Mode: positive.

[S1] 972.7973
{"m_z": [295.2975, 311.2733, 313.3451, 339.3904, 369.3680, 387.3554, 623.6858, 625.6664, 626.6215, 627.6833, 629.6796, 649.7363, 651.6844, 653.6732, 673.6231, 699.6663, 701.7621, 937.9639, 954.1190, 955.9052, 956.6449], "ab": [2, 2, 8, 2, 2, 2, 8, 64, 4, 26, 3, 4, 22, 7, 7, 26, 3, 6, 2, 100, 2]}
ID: Best ion formula, uncertain: C63H106NO6+. Confidence 0.73. It comes off at 4178 s.
Peaks:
- 699.6663: C47H87O3+
- 673.6231: C48H81O+
- 651.6844: C47H87+
- 627.6833: C45H87+
- 626.6215: C43H80NO+
- 625.6664: C45H85+
- 313.3451: C21H45O+

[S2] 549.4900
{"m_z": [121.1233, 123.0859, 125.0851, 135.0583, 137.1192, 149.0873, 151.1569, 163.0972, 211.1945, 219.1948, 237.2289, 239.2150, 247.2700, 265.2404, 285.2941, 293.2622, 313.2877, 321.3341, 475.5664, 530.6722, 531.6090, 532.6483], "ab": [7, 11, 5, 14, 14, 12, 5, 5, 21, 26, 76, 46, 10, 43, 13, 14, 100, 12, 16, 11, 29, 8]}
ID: Ion formula C35H65O4+; adduct and structure open. This scan alone may not settle the call. It comes off at 4229 s.

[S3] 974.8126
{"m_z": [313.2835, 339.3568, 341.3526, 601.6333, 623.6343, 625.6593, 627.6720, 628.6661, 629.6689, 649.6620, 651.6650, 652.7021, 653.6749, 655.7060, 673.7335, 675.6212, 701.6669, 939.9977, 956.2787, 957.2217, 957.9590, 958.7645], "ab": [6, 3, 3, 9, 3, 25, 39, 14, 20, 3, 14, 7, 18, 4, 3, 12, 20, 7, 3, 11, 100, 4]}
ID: Best ion formula, uncertain: C63H108NO6+. This scan alone may not settle the call. It comes off at 4210 s.

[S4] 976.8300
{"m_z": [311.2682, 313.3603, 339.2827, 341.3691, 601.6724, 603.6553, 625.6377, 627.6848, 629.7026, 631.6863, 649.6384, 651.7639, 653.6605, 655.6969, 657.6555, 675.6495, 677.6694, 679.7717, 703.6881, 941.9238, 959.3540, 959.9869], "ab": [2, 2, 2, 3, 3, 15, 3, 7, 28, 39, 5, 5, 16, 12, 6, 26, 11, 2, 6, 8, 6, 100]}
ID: Best ion formula, uncertain: C63H110NO6+. It comes off at 4249 s.

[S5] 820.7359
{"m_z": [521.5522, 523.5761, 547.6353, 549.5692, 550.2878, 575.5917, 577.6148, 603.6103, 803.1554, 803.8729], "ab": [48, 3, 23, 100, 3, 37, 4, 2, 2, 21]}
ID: Ion formula C51H98NO6+; adduct and structure open. This scan alone may not settle the call. It comes off at 4172 s.

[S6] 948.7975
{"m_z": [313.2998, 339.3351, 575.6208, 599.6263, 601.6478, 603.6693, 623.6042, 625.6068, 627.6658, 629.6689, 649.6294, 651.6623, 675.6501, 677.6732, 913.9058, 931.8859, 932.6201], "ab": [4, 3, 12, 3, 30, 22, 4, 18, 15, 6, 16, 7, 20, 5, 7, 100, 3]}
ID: Best ion formula, uncertain: C61H106NO6+. Confidence 0.75. It comes off at 4200 s.
Peaks:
- 651.6623: C43H87O3+
- 649.6294: C46H81O+
- 625.6068: C40H81O4+

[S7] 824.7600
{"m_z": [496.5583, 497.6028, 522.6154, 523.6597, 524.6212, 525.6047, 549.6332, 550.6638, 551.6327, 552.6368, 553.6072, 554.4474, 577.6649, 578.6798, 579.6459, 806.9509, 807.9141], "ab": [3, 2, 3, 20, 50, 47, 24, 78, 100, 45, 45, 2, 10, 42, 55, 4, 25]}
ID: Best ion formula, uncertain: C51H100NO6+. What was isolated is the M+2 isotope of that ion. It comes off at 4223 s.

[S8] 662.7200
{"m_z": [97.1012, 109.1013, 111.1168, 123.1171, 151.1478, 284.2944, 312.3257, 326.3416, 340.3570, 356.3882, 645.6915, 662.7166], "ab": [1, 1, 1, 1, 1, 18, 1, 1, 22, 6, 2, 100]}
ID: Best ion formula, uncertain: C45H92NO+. Confidence 0.67. It comes off at 4237 s.
Peaks:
- 662.7166: C45H92NO+ precursor
- 645.6915: C45H89O+ (loss of NH3)
- 356.3882: C23H50NO+
- 340.3570: C22H46NO+
- 312.3257: C20H42NO+
- 284.2944: C18H38NO+
- 111.1168: C8H15+
- 97.1012: C7H13+
Possible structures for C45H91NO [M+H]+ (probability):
- 0.17 CCCCCCCCCCCCCCCCCCCCCCCNC(=O)CCCCCCCCCCCCCCCCCCCCC (in silico)
- 0.83 not listed

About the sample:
Species: Homo sapiens
MS platform: LTQ Orbitrap Velos
Study design: Lipidomics of primary human lung fibroblasts infected with recombinant MERS coronavirus (icMERS-CoV) or mock-infected, sampled over a 0 to 48 h time course. The design aims to capture host lipid responses to infection.
Sample: material: primary lung fibroblasts; time: 36 h; method: lipidomics LC-MS/MS, HSST3 column, positive mode; treatment: icMERS-CoV infection
Study: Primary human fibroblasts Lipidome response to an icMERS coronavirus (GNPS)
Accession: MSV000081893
